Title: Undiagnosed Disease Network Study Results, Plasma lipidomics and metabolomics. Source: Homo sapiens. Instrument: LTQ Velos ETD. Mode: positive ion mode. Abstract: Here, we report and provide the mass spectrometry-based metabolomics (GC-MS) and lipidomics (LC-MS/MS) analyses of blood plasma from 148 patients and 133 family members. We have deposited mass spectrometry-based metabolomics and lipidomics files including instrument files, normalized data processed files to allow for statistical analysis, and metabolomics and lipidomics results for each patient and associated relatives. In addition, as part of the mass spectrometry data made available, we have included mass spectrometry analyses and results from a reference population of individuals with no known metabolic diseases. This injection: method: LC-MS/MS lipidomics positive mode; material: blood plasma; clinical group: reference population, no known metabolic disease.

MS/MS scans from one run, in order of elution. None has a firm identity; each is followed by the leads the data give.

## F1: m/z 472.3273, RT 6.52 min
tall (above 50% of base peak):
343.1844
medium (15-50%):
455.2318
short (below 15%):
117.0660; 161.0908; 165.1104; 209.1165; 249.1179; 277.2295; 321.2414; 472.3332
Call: Composition C25H46NO7+; not identified further. This scan alone may not settle the call. Much of the strong signal is not assigned to this ion.

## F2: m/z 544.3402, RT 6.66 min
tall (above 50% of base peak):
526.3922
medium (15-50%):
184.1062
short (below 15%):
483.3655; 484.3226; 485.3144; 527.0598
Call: Composition C28H51NO7P+; not identified further. This scan alone may not settle the call. Much of the strong signal is not assigned to this ion.

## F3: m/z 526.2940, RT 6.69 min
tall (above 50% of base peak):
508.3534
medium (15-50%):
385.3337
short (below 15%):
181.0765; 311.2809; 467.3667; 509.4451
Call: Composition C27H45NO7P+; not identified further. This scan alone may not settle the call.

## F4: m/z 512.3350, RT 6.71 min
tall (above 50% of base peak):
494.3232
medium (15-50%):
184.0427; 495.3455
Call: Ion formula probably C24H51NO8P+. Another ion of the same compound would help confirm this.
Peak formulas, by exact mass: m/z 494.3232 C24H49NO7P+ loss of H2O

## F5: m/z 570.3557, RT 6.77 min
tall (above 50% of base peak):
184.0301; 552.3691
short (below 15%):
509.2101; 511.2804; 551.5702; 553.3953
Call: Composition C30H53NO7P+; not identified further. This scan alone may not settle the call. Much of the strong signal is not assigned to this ion.

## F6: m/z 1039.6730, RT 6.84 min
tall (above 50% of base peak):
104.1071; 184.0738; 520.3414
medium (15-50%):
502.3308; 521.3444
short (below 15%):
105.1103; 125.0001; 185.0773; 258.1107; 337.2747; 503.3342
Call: Ion formula probably C52H101N2O14P2+. Likely class: Glycerophospholipids.
Peak formulas, by exact mass: m/z 184.0738 C5H15NO4P+; m/z 104.1071 C5H14NO+

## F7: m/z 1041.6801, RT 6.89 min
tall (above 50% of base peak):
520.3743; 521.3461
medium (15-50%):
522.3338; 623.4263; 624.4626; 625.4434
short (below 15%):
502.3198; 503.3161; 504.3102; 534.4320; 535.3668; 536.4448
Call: Ion formula probably C52H101N2O14P2+. What was isolated is the M+2 isotope of that ion.

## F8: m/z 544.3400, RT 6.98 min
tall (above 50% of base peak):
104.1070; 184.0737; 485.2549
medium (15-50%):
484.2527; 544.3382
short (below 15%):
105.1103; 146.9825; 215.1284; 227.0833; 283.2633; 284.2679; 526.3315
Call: Likely the lipid LPC 20:4 (C28H50NO7P, [M+H]+).
Peak formulas, by exact mass: m/z 544.3382 precursor; m/z 526.3315 C28H49NO6P+ loss of H2O; m/z 283.2633 C18H35O2+; m/z 215.1284 C11H19O4+; m/z 184.0737 C5H15NO4P+; m/z 104.1070 C5H14NO+

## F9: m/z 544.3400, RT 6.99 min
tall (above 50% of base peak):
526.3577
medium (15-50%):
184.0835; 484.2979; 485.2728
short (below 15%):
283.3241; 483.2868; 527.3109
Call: Ion formula probably C28H51NO7P+. This scan alone may not settle the call. Much of the strong signal is not assigned to this ion.

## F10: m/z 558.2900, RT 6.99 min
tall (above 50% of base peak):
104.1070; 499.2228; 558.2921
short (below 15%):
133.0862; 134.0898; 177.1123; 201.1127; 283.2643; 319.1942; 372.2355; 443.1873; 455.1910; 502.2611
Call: Fragments with one fitting formula: 133.0862 C6H13O3+, 104.1070 C5H14NO+. Commonly read as 104.1070 (choline), though other structures fit.

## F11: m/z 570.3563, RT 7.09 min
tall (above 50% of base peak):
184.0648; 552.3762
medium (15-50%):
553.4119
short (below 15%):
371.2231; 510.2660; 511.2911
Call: Ion formula probably C30H53NO7P+. This scan alone may not settle the call. Much of the strong signal is not assigned to this ion.

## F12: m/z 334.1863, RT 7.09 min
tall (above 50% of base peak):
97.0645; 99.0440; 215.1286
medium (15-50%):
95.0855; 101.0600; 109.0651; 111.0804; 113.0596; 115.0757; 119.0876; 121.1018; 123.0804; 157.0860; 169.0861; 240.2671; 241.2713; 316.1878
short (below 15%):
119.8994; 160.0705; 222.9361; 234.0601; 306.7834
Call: C15H28NO7+; most likely C15H24O7 as [M+NH4]+. No structure assigned. This scan alone may not settle the call.
Peak formulas, by exact mass: m/z 215.1286 C11H19O4+ loss of C4H9NO3; m/z 169.0861 C9H13O3+ loss of C6H15NO4; m/z 157.0860 C8H13O3+ loss of C7H15NO4; m/z 123.0804 C8H11O+; m/z 121.1018 C9H13+; m/z 115.0757 C6H11O2+; m/z 113.0596 C6H9O2+; m/z 111.0804 C7H11O+; m/z 109.0651 C7H9O+; m/z 101.0600 C5H9O2+; m/z 99.0440 C5H7O2+; m/z 97.0645 C6H9O+; m/z 95.0855 C7H11+

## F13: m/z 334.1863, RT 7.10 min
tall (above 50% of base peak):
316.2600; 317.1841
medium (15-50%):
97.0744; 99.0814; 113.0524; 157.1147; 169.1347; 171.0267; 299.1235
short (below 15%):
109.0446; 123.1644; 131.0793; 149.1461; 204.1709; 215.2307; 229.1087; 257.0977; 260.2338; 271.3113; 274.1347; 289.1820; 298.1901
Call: Composition C15H28NO7+; not identified further. This scan alone may not settle the call.

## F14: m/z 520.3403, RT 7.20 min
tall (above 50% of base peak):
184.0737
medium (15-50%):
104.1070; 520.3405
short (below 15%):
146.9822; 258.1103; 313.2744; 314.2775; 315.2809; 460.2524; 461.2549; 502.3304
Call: A weak lead: LPC 18:2, C26H50NO7P, [M+H]+.
Peak formulas, by exact mass: m/z 520.3405 precursor; m/z 502.3304 C26H49NO6P+ loss of H2O; m/z 184.0737 C5H15NO4P+; m/z 104.1070 C5H14NO+

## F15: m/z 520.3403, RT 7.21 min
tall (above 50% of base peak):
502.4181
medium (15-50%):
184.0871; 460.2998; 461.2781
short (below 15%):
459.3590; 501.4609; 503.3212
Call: Composition C26H51NO7P+; not identified further. This scan alone may not settle the call. Much of the strong signal is not assigned to this ion.
